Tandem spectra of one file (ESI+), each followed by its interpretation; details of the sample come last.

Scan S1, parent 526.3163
98.985|85 [H4O4P+];106.048|204;109.108|88;125.128|91;142.957|122;149.135|93;152.141|96;155.011|291 [C3H8O5P+];173.019|130 [C3H10O6P+];174.938|99;184.890|85;186.020|105;193.056|99;198.980|93 [C7H4O5P+];260.061|96;265.249|91;341.306|999 [C21H41O3+];342.308|141;343.312|105;455.466|116;492.738|91;510.380|88
Call: A weak lead: LPS 18:0, C24H48NO9P, [M+H]+. Retention 2181 s.

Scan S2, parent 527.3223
98.988|48;139.150|40;155.009|167;169.048|136;173.019|104;187.059|150;211.130|663 [C10H20NaO3+];212.132|125;213.141|62;267.268|59 [C18H35O+];268.280|40;341.308|397 [C21H41O3+];341.379|38;342.313|147;357.190|775;358.193|145;359.203|58;381.262|762 [C20H38NaO5+];382.265|250;525.291|51;525.349|42;527.320|999 [precursor]
Call: Likely Rha-C10-C10, CCCCCCCC(CC(=O)O)OC(=O)CC(CCCCCCC)OC1OC(C)C(O)C(O)C1O or a close isomer (C26H48O9, [M+Na]+). Likely class: Fatty Acyls. Retention 2196 s.
Ranked candidates for C26H48O9 [M+Na]+: Rha-C10-C10, CCCCCCCC(CC(=O)O)OC(=O)CC(CCCCCCC)OC1OC(C)C(O)C(O)C1O, p=0.37; CCCCCCCCC(OC(=O)CC(CCCCCCC)OC1OC(C)C(O)C(O)C1O)C(=O)O, p=0.06; none of these, p=0.57

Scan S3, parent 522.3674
62.031|69;93.069|69 [C7H9+];97.071|67;109.106|71;111.079|113 [C7H11O+];125.134|122;135.116|475 [C10H15+];136.118|80;146.080|78;153.128|993 [C10H17O+];154.130|210;171.139|999 [C10H19O2+];173.027|75;189.146|71;211.133|101 [C12H19O3+];339.293|82;340.294|75;341.305|174 [C21H41O3+];353.328|75;354.299|109 [C21H40NO3+];357.190|122;381.257|188
Call: [M+NH4]+ of C26H48O9; a weak lead is Rha-C10-C10, CCCCCCCC(CC(=O)O)OC(=O)CC(CCCCCCC)OC1OC(C)C(O)C(O)C1O or something close to it. Likely class: Fatty Acyls. Retention 2210 s.
Ranked candidates for C26H48O9 [M+NH4]+: Rha-C10-C10, CCCCCCCC(CC(=O)O)OC(=O)CC(CCCCCCC)OC1OC(C)C(O)C(O)C1O, p=0.67; CCCCCCCCC(OC(=O)CC(CCCCCCC)OC1OC(C)C(O)C(O)C1O)C(=O)O, p=0.04; none of these, p=0.29

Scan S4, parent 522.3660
96.089|89;107.086|79 [C8H11+];111.041|75;135.117|291 [C10H15+];147.067|89;153.127|999 [C10H17O+];154.129|220;157.060|86;171.137|516 [C10H19O2+];172.143|216;186.011|84;189.150|148 [C10H21O3+];195.004|77;252.879|82;309.195|75;341.308|164;354.307|82;357.182|82;357.206|125;417.249|79;453.302|89 [C22H45O9+ (loss of C4H7N)];490.311|73
Call: [M+NH4]+ of C26H48O9; a weak lead is Rha-C10-C10, CCCCCCCC(CC(=O)O)OC(=O)CC(CCCCCCC)OC1OC(C)C(O)C(O)C1O or something close to it. Retention 2203 s.
Ranked candidates for C26H48O9 [M+NH4]+: Rha-C10-C10, CCCCCCCC(CC(=O)O)OC(=O)CC(CCCCCCC)OC1OC(C)C(O)C(O)C1O, p=0.43; CCCCCCCCCCCC(CC(=O)O)OC(=O)CC(CCC)OC1OC(C)C(O)C(O)C1O, p=0.14; none of these, p=0.43

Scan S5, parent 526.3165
95.090|126;99.116|73 [C7H15+];106.052|146;109.096|92;123.117|75 [C9H15+];137.014|78;155.011|275 [C3H8O5P+];173.021|139 [C3H10O6P+];193.061|95 [C7H14O4P+];216.988|83 [C7H6O6P+];227.207|73;242.051|78;267.257|80;302.146|95;339.297|95;339.338|85;340.975|80;341.308|999 [C21H41O3+];342.308|289;354.303|260 [C21H40NO3+];421.287|126;437.210|124
Call: Probably LPS 18:0, C24H48NO9P, as [M+H]+. Retention 2178 s.

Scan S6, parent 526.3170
95.085|94 [C7H11+];98.985|97 [H4O4P+];109.102|88 [C8H13+];114.057|94;123.116|99 [C9H15+];127.116|88;127.147|88 [C9H19+];140.013|91;140.961|88;155.011|199 [C3H8O5P+];173.018|163;247.746|91;265.249|102;339.297|146;340.288|94;341.306|999 [C21H41O3+];342.311|262;344.322|99;352.280|86;354.296|243;449.279|88;455.232|108
Call: Probably LPS 18:0, C24H48NO9P, as [M+H]+. Retention 2180 s.

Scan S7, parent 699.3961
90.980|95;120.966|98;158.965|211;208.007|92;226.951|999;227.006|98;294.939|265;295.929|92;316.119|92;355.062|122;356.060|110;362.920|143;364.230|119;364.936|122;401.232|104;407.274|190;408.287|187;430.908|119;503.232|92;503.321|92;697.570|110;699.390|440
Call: The ion is C34H60NaO13+. This scan alone may not settle the call. Much of the strong signal is not assigned to this ion. Retention 2173 s.

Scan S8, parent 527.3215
95.090|116;149.184|61;155.012|176;169.044|107;173.024|176;187.058|88 [C6H12NaO5+];189.068|58;211.132|769;212.134|133;227.192|63;229.144|61 [C12H21O4+];339.286|121;341.306|723 [C21H41O3+];342.312|212;357.187|699 [C16H30NaO7+];358.191|147;359.206|112;381.262|767 [C20H38NaO5+];382.267|202;512.342|72;525.301|93;527.320|999 [precursor]
Call: Likely Rha-C10-C10, CCCCCCCC(CC(=O)O)OC(=O)CC(CCCCCCC)OC1OC(C)C(O)C(O)C1O or a close isomer (C26H48O9, [M+Na]+). Likely class: Fatty Acyls. This scan alone may not settle the call. Retention 2195 s.
Ranked candidates for C26H48O9 [M+Na]+: Rha-C10-C10, CCCCCCCC(CC(=O)O)OC(=O)CC(CCCCCCC)OC1OC(C)C(O)C(O)C1O, p=0.75; none of these, p=0.25

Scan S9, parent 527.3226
155.011|23;169.048|100 [C6H10NaO4+];187.058|86 [C6H12NaO5+];211.131|737 [C10H20NaO3+];212.134|90;341.306|95 [C21H41O3+];342.311|36;357.189|722;358.193|137;381.263|732 [C20H38NaO5+];382.264|161;383.270|48;525.293|25;527.322|999 [precursor]
Call: Likely Rha-C10-C10, CCCCCCCC(CC(=O)O)OC(=O)CC(CCCCCCC)OC1OC(C)C(O)C(O)C1O or a close isomer (C26H48O9, [M+Na]+). Likely class: Fatty Acyls. Retention 2203 s.
Ranked candidates for C26H48O9 [M+Na]+: Rha-C10-C10, CCCCCCCC(CC(=O)O)OC(=O)CC(CCCCCCC)OC1OC(C)C(O)C(O)C1O, p=0.81; none of these, p=0.19

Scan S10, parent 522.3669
95.089|68;97.065|63 [C6H9O+];111.124|76;112.123|68;129.054|115 [C6H9O3+];135.118|457 [C10H15+];136.122|153;147.065|128 [C6H11O4+];149.067|65;153.128|999 [C10H17O+];154.130|178;155.013|124;169.046|68;171.139|839 [C10H19O2+];172.145|81;173.024|70;189.151|74;339.290|151 [C21H39O3+];341.310|166;345.967|68;357.188|103;381.254|130
Call: [M+NH4]+ of C26H48O9; a weak lead is Rha-C10-C10, CCCCCCCC(CC(=O)O)OC(=O)CC(CCCCCCC)OC1OC(C)C(O)C(O)C1O or something close to it. Likely class: Fatty Acyls. Retention 2211 s.
Ranked candidates for C26H48O9 [M+NH4]+: Rha-C10-C10, CCCCCCCC(CC(=O)O)OC(=O)CC(CCCCCCC)OC1OC(C)C(O)C(O)C1O, p=0.66; CCCCCCCCC(OC(=O)CC(CCCCCCC)OC1OC(C)C(O)C(O)C1O)C(=O)O, p=0.04; none of these, p=0.30

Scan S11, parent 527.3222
155.011|44;169.046|153 [C6H10NaO4+];173.019|41;187.055|116;211.131|934;212.135|129;229.136|34;339.291|29;341.309|120;354.307|35;357.191|639;358.192|182;359.199|50;381.262|839 [C20H38NaO5+];382.266|198;383.273|39;525.289|39;527.321|999 [precursor]
Call: Likely Rha-C10-C10, CCCCCCCC(CC(=O)O)OC(=O)CC(CCCCCCC)OC1OC(C)C(O)C(O)C1O or a close isomer (C26H48O9, [M+Na]+). Likely class: Fatty Acyls. Retention 2202 s.
Ranked candidates for C26H48O9 [M+Na]+: Rha-C10-C10, CCCCCCCC(CC(=O)O)OC(=O)CC(CCCCCCC)OC1OC(C)C(O)C(O)C1O, p=0.80; none of these, p=0.20

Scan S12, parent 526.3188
97.106|95;106.046|197;113.063|95;121.097|103;133.090|92;140.140|92;155.008|170;173.022|151 [C3H10O6P+];184.073|89 [C5H15NO4P+];194.202|103;198.973|95;215.189|84;232.064|84;242.046|86;252.975|105;340.057|84;341.306|999 [C21H41O3+];342.311|526;353.319|132;354.293|146;355.307|132;393.212|86
Call: Probably LPS 18:0, C24H48NO9P, as [M+H]+. Retention 2168 s.

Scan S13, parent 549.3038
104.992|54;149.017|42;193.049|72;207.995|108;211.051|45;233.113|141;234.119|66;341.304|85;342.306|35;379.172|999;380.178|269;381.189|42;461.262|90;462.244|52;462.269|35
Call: Tentative formulas, best first: C29H45N2O6S+ (score 0.11, explains 96%). Retention 2201 s.

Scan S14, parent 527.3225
155.009|19;169.047|71 [C6H10NaO4+];187.059|129;211.131|598 [C10H20NaO3+];212.135|77;213.135|22;229.144|21;341.304|59 [C21H41O3+];342.310|19;355.303|19;357.189|516;358.192|107;381.263|568;382.268|178;527.321|999 [precursor]
Call: Likely Rha-C10-C10, CCCCCCCC(CC(=O)O)OC(=O)CC(CCCCCCC)OC1OC(C)C(O)C(O)C1O or a close isomer (C26H48O9, [M+Na]+). Likely class: Fatty Acyls. Retention 2206 s.
Ranked candidates for C26H48O9 [M+Na]+: Rha-C10-C10, CCCCCCCC(CC(=O)O)OC(=O)CC(CCCCCCC)OC1OC(C)C(O)C(O)C1O, p=0.80; none of these, p=0.20

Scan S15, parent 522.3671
95.088|71;109.102|134 [C8H13+];115.073|103;129.051|147;135.117|504 [C10H15+];136.120|124;147.067|73;153.128|980 [C10H17O+];155.013|151;171.137|999 [C10H19O2+];172.142|109;173.153|73 [C10H21O2+];189.152|113;211.128|71;267.265|172;283.178|76;341.302|260 [C21H41O3+];357.189|180;381.261|178;393.310|82;406.185|76;519.327|76
Call: [M+NH4]+ of C26H48O9; a weak lead is Rha-C10-C10, CCCCCCCC(CC(=O)O)OC(=O)CC(CCCCCCC)OC1OC(C)C(O)C(O)C1O or something close to it. Likely class: Fatty Acyls. Retention 2205 s.
Ranked candidates for C26H48O9 [M+NH4]+: Rha-C10-C10, CCCCCCCC(CC(=O)O)OC(=O)CC(CCCCCCC)OC1OC(C)C(O)C(O)C1O, p=0.66; CCCCCCCCC(OC(=O)CC(CCCCCCC)OC1OC(C)C(O)C(O)C1O)C(=O)O, p=0.04; none of these, p=0.30

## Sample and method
Source: Pseudomonas aeruginosa
Mass spectrometer: maXis
Preparation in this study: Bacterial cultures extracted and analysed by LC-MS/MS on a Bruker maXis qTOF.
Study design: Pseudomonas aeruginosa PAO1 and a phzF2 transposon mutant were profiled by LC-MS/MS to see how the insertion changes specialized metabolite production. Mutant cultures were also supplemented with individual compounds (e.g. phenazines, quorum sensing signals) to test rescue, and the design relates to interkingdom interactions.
Strain: PAO1 phzF2 transposon mutant
Genotype: phzF2 transposon insertion mutant
Study: Paeruginosa PAO1 - PhzF2 metabolomics
MassIVE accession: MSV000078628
